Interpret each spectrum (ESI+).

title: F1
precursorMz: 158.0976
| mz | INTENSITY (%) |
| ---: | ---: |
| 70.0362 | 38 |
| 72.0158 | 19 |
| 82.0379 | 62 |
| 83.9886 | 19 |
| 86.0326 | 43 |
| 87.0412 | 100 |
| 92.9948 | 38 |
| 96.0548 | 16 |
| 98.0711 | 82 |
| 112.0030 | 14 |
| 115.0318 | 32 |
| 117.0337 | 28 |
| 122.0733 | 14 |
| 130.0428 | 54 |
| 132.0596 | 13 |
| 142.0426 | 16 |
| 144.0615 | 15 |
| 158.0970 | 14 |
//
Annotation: No formula scored well. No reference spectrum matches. tR 0.9 min.

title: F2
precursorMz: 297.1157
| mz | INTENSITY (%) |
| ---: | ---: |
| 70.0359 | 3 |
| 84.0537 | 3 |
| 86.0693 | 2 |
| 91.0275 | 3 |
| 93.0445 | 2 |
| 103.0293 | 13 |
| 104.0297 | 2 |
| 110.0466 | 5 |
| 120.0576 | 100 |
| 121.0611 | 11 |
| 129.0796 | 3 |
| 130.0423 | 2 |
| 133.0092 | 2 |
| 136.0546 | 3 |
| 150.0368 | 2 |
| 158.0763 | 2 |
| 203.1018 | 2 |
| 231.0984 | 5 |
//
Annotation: Ranked ion formulas (unconfirmed): C18H18ClN2+, score 0.24. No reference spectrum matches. tR 2.1 min.

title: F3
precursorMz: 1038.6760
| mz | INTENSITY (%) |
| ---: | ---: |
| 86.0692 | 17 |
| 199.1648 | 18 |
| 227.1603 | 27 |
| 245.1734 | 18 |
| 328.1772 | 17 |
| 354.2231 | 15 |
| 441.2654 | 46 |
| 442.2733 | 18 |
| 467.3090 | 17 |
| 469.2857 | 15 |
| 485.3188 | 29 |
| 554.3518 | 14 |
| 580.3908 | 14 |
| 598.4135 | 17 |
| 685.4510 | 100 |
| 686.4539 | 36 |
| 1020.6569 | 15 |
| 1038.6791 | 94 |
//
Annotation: No formula scored well. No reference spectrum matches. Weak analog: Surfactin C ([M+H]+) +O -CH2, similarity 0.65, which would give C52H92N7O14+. tR 5.2 min.

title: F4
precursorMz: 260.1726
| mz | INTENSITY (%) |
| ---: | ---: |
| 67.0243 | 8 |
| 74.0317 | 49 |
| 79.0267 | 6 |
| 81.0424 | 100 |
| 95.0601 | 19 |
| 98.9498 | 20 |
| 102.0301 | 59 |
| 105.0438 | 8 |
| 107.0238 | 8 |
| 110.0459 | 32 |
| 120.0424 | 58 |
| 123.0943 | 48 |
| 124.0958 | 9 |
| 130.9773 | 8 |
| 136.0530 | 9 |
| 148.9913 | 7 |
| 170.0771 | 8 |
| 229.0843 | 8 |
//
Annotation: Small ions: 95.0601 C5H7N2+. No formula scored well. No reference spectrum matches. tR 3.8 min.

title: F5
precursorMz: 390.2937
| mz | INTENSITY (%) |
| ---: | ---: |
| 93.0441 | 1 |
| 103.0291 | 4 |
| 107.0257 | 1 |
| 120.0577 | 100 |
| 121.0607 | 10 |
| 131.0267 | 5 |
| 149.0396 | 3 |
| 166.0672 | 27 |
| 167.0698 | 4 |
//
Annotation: Ranked ion formulas (unconfirmed): C25H41ClN+, score 0.09. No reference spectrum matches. tR 5.9 min.

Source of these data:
Source: Bacillus sp.
MS platform: impact HD
Study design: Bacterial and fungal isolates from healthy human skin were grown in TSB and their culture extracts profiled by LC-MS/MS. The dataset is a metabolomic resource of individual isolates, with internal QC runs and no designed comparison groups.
Setting: human skin isolate
Extract: SPE HLB, 100% MeOH elution
Material: culture extract of skin isolate
Medium: TSB
Study: Human Skin Microbiome Isolates
